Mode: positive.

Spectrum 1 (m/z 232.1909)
106.086 100 C4H12NO2+ from *N(CCO)CCO
88.075 91 C4H10NO+ (C8H16O2 lost)
171.138 71 C10H19O2+ (C2H7NO lost)
232.190 40 precursor
214.180 5 C12H24NO2+ (H2O lost)
70.065 4 C4H8N+ (C8H18O3 lost)
Assignment: Likely N,N-bis(2-hydroxyethyl)octanamide, CCCCCCCC(=O)N(CCO)CCO (C12H25NO3, [M+H]+). Observed at 5.7 min.
Candidates for C12H25NO3 [M+H]+, with the chance of each: 78% N,N-bis(2-hydroxyethyl)octanamide, CCCCCCCC(=O)N(CCO)CCO; 22% not listed

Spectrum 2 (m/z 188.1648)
62.060 100 C2H8NO+ (C8H14O lost)
188.164 76 precursor
171.137 76 C10H19O2+ (NH3 lost)
127.111 44 C8H15O+ (C2H7NO lost)
170.153 21 C10H20NO+ (H2O lost)
174.054 15
146.060 15
57.070 13 C4H9+ (C6H13NO2 lost)
109.101 10 C8H13+ (C2H9NO2 lost)
168.056 7
Assignment: [M+H]+ of C10H21NO2; best candidate, uncertain: NAE 8:0, CCCCCCCC(=O)NCCO. Observed at 5.7 min.
Candidates for C10H21NO2 [M+H]+, with the chance of each: 53% NAE 8:0, CCCCCCCC(=O)NCCO; 3% 2-aminoethyl octanoate, CCCCCCCC(=O)OCCN (in silico); 44% not listed

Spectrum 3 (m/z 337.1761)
305.149 100 C16H21N2O4+ (CH4O lost)
277.154 65 C15H21N2O3+ (C2H4O2 lost)
306.152 15
337.175 15 precursor
278.157 9
180.065 7 C9H10NO3+ (C8H15NO2 lost)
Assignment: Best ion formula, uncertain: C17H25N2O5+. Observed at 6.4 min.

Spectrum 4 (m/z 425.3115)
59.049 100 C3H7O+
117.090 97 C6H13O2+
407.345 50
175.132 24 C9H19O3+
379.276 18
300.157 17
393.182 9
Assignment: [M+H]+ of C21H44O8; a weak lead is PPG (7), CC(O)COC(C)COC(C)COC(C)COC(C)COC(C)COC(C)CO or something close to it. Observed at 6.4 min.
Candidates for C21H44O8 [M+H]+, with the chance of each: 47% PPG (7), CC(O)COC(C)COC(C)COC(C)COC(C)COC(C)COC(C)CO; 9% OCCCOCCCOCCCOCCCOCCCOCCCOCCCO; 4% CC(O)COCC(C)OCC(C)OCC(C)OCC(C)OCC(C)OCC(C)O; 40% not listed

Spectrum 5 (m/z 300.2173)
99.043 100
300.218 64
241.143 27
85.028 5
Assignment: Precursor loses C3H9N to 241.143. Tentative formulas, best first: C16H30NO4+, score 0.89. Top candidate: [M+H]+ of C16H29NO4. Assuming C16H30NO4+: assigned ions: 241.143 C13H21O4+, 99.043 C5H7O2+, 85.028 C4H5O2+. Observed at 6.5 min.

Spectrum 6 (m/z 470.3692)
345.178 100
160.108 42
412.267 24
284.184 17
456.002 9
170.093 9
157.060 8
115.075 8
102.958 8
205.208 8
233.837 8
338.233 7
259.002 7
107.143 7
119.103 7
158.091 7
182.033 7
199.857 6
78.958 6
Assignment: Ion formula C23H52NO8+; adduct and structure open. A better scan would help confirm this. Observed at 6.5 min.

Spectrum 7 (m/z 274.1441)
274.143 100 precursor
189.054 46 C11H9O3+ (C5H11N lost)
86.096 6 C5H12N+ (C11H8O3 lost)
190.058 6
152.107 5 C9H14NO+ (C7H6O2 lost)
112.075 4 C6H10NO+ (C10H10O2 lost)
123.044 3 C7H7O2+ (C9H13NO lost)
161.059 2 C10H9O2+ (C6H11NO lost)
Assignment: [M+H]+ of C16H19NO3; best candidate, uncertain: O=C(C=CC=Cc1ccc(O)c(O)c1)N1CCCCC1. Observed at 6.6 min.
Candidates for C16H19NO3 [M+H]+, with the chance of each: 66% O=C(C=CC=Cc1ccc(O)c(O)c1)N1CCCCC1; 34% not listed

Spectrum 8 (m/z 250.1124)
182.049 100 C6H8N5S+ (C5H8 lost)
250.112 83 precursor
194.049 13 C7H8N5S+ (C4H8 lost)
183.053 6
Assignment: [M+H]+ of C11H15N5S; best candidate, uncertain: N-(3-methylbut-2-enyl)-2-methylsulfanyl-7H-purin-6-amine, CSc1nc(NCC=C(C)C)c2[nH]cnc2n1. Observed at 6.6 min.
Candidates for C11H15N5S [M+H]+, with the chance of each: 62% N-(3-methylbut-2-enyl)-2-methylsulfanyl-7H-purin-6-amine, CSc1nc(NCC=C(C)C)c2[nH]cnc2n1; 38% not listed

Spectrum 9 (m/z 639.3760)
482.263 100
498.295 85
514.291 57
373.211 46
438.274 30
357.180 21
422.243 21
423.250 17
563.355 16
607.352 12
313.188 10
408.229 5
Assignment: Tentative formulas, best first: C35H51N4O7+, score 0.09. Observed at 6.8 min.

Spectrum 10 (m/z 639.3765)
482.264 100 C27H36N3O5+ (C8H15NO2 lost)
423.250 47 C25H33N3O3+•
496.280 45 C28H38N3O5+ (C7H13NO2 lost)
422.243 44 C25H32N3O3+
514.294 43 C33H40NO4+ (C2H11N3O3 lost)
483.267 36
438.274 32 C26H36N3O3+
498.295 29 C28H40N3O5+ (C7H11NO2 lost)
357.180 29 C20H25N2O4+
371.195 21 C21H27N2O4+
497.283 19
563.357 19 C33H47N4O4+ (C2H4O3 lost)
373.211 17 C21H29N2O4+
515.298 13
637.412 12
607.348 11 C34H47N4O6+ (CH4O lost)
358.185 10
424.254 10
408.228 10 C24H30N3O3+
499.297 10
313.189 10 C19H25N2O2+
564.360 9
372.200 9
439.277 9
409.233 8 C21H33N2O6+
297.159 6 C18H21N2O2+
621.365 6
298.166 6
350.221 5 C22H28N3O+
608.350 5
464.254 5
412.260 4
Assignment: Ion C35H51N4O7+, likely [M+H]+ of C35H50N4O7; structure open. A better scan would help confirm this. Observed at 7.0 min.

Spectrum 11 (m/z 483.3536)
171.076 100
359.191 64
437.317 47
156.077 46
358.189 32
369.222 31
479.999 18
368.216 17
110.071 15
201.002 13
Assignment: Best ion formula, uncertain: C24H51O9+. A better scan would help confirm this. Observed at 7.1 min.

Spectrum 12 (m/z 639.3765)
496.279 100 C28H38N3O5+ (C7H13NO2 lost)
514.292 71 C33H40NO4+ (C2H11N3O3 lost)
482.264 53 C27H36N3O5+ (C8H15NO2 lost)
422.243 46 C25H32N3O3+
483.267 45
423.249 37 C22H35N2O6+
498.297 35 C33H40NO3+ (C2H11N3O4 lost)
497.283 35
371.196 34 C21H27N2O4+
358.187 29 C20H26N2O4+•
637.413 23
515.297 21
373.211 18 C21H29N2O4+
608.349 17
357.180 13 C20H25N2O4+
621.365 11 C35H49N4O6+ (H2O lost)
359.192 11
607.349 10 C34H47N4O6+ (CH4O lost)
372.201 10
499.299 10
194.117 9 C11H16NO2+
424.257 9 C25H34N3O3+
297.159 8 C18H21N2O2+
317.149 7 C17H21N2O4+
298.167 6
126.091 6 C7H12NO+
389.207 6 C21H29N2O5+
275.175 6 C16H23N2O2+
180.101 5 C10H14NO2+
464.254 5
484.266 5
622.373 5
347.139 5 C21H19N2O3+
315.169 5 C18H23N2O3+
374.217 4
412.259 4
Assignment: Ion C35H51N4O7+, likely [M+H]+ of C35H50N4O7; structure open. Observed at 7.1 min.

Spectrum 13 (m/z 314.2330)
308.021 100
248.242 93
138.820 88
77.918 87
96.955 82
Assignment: Ion formula C17H32NO4+; adduct and structure open. A better scan would help confirm this. Observed at 7.2 min.

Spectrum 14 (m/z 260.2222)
106.086 100 C4H12NO2+ from *N(CCO)CCO
88.075 68 C4H10NO+ (C10H20O2 lost)
199.169 50 C12H23O2+ (C2H7NO lost)
260.222 27 precursor
242.211 5 C14H28NO2+ (H2O lost)
Assignment: Likely N,N-bis(2-hydroxyethyl)decanamide, CCCCCCCCCC(=O)N(CCO)CCO (C14H29NO3, [M+H]+). Class: Fatty Acyls. Observed at 7.3 min.
Candidates for C14H29NO3 [M+H]+, with the chance of each: 77% N,N-bis(2-hydroxyethyl)decanamide, CCCCCCCCCC(=O)N(CCO)CCO; 23% not listed

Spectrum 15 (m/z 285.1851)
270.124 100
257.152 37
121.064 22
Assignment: Best ion formula, uncertain: C19H25O2+. Observed at 7.4 min.

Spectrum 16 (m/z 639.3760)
496.279 100 C28H38N3O5+ (C7H13NO2 lost)
372.202 38 C21H28N2O4+•
621.365 27 C35H49N4O6+ (H2O lost)
371.195 19 C21H27N2O4+
514.285 9
337.161 7
467.914 6
303.293 5
315.169 5 C18H23N2O3+
246.052 5
194.117 5 C11H16NO2+
267.326 5
377.116 5
138.104 4
161.168 4
229.745 4
Assignment: Best ion formula, uncertain: C35H51N4O7+. Observed at 7.4 min.

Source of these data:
Source given for the study: environmental samples
Instrument: LTQ Orbitrap Elite
Study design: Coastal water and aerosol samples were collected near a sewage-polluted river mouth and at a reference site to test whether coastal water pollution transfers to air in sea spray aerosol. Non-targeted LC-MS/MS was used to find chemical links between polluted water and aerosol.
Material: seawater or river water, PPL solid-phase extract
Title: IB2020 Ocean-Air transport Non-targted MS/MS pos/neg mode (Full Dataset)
